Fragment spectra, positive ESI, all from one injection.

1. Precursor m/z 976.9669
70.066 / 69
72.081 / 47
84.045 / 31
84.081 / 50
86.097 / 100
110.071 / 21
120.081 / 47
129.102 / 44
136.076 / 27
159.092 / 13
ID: By mass alone: 159.092 C10H11N2+, 136.076 C8H10NO+, 129.102 C6H13N2O+, 120.081 C8H10N+, 110.071 C5H8N3+, 86.097 C5H12N+, 84.081 C5H10N+, 84.045 C4H6NO+, 72.081 C4H10N+, 70.066 C4H8N+. Commonly read as 136.076 (tyrosine immonium), 120.081 (phenylalanine immonium), 110.071 (histidine immonium), though other structures fit. No formula scored well. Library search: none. Retention 306 s.

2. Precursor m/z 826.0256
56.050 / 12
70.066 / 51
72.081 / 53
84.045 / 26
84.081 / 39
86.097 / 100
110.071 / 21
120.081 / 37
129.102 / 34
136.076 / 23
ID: By mass alone: 136.076 C8H10NO+, 129.102 C6H13N2O+, 120.081 C8H10N+, 110.071 C5H8N3+, 86.097 C5H12N+, 84.081 C5H10N+, 84.045 C4H6NO+, 72.081 C4H10N+, 70.066 C4H8N+, 56.050 C3H6N+. Commonly read as 136.076 (tyrosine immonium), 120.081 (phenylalanine immonium), 110.071 (histidine immonium), though other structures fit. No formula scored well. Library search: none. Retention 298 s.

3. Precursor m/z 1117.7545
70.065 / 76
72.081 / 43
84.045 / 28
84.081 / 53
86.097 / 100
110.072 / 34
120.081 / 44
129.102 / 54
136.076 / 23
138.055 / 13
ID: By mass alone: 138.055 C7H8NO2+, 129.102 C6H13N2O+, 120.081 C8H10N+, 110.072 C5H8N3+, 86.097 C5H12N+, 84.081 C5H10N+, 84.045 C4H6NO+, 72.081 C4H10N+, 70.065 C4H8N+. Commonly read as 120.081 (phenylalanine immonium), 110.072 (histidine immonium), 86.097 (leucine or isoleucine immonium), though other structures fit. No formula scored well. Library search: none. Retention 298 s.

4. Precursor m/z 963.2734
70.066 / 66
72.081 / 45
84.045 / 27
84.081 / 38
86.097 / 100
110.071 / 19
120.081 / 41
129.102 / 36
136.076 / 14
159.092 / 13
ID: By mass alone: 159.092 C10H11N2+, 136.076 C8H10NO+, 129.102 C6H13N2O+, 120.081 C8H10N+, 110.071 C5H8N3+, 86.097 C5H12N+, 84.081 C5H10N+, 84.045 C4H6NO+, 72.081 C4H10N+, 70.066 C4H8N+. Commonly read as 120.081 (phenylalanine immonium), 110.071 (histidine immonium), 86.097 (leucine or isoleucine immonium), though other structures fit. No formula scored well. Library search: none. Retention 317 s.

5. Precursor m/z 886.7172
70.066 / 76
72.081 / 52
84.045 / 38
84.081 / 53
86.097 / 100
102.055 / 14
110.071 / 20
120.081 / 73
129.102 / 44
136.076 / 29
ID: By mass alone: 136.076 C8H10NO+, 129.102 C6H13N2O+, 120.081 C8H10N+, 110.071 C5H8N3+, 102.055 C4H8NO2+, 86.097 C5H12N+, 84.081 C5H10N+, 84.045 C4H6NO+, 72.081 C4H10N+, 70.066 C4H8N+. Commonly read as 136.076 (tyrosine immonium), 120.081 (phenylalanine immonium), 110.071 (histidine immonium), though other structures fit. No formula scored well. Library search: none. Retention 306 s.

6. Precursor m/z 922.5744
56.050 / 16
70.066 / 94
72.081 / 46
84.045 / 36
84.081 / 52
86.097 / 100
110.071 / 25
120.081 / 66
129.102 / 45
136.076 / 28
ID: By mass alone: 136.076 C8H10NO+, 129.102 C6H13N2O+, 120.081 C8H10N+, 110.071 C5H8N3+, 86.097 C5H12N+, 84.081 C5H10N+, 84.045 C4H6NO+, 72.081 C4H10N+, 70.066 C4H8N+, 56.050 C3H6N+. Commonly read as 136.076 (tyrosine immonium), 120.081 (phenylalanine immonium), 110.071 (histidine immonium), though other structures fit. No formula scored well. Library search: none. Retention 310 s.

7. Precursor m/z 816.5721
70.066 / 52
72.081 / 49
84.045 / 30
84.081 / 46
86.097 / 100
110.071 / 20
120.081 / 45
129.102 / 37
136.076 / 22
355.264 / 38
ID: By mass alone: 136.076 C8H10NO+, 129.102 C6H13N2O+, 120.081 C8H10N+, 110.071 C5H8N3+, 86.097 C5H12N+, 84.081 C5H10N+, 84.045 C4H6NO+, 72.081 C4H10N+, 70.066 C4H8N+. Commonly read as 136.076 (tyrosine immonium), 120.081 (phenylalanine immonium), 110.071 (histidine immonium), though other structures fit. No formula scored well. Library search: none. Retention 300 s.

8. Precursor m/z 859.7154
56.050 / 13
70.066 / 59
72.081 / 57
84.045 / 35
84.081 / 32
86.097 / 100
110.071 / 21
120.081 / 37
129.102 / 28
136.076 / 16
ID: By mass alone: 136.076 C8H10NO+, 129.102 C6H13N2O+, 120.081 C8H10N+, 110.071 C5H8N3+, 86.097 C5H12N+, 84.081 C5H10N+, 84.045 C4H6NO+, 72.081 C4H10N+, 70.066 C4H8N+, 56.050 C3H6N+. Commonly read as 136.076 (tyrosine immonium), 120.081 (phenylalanine immonium), 110.071 (histidine immonium), though other structures fit. No formula scored well. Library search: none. Retention 291 s.
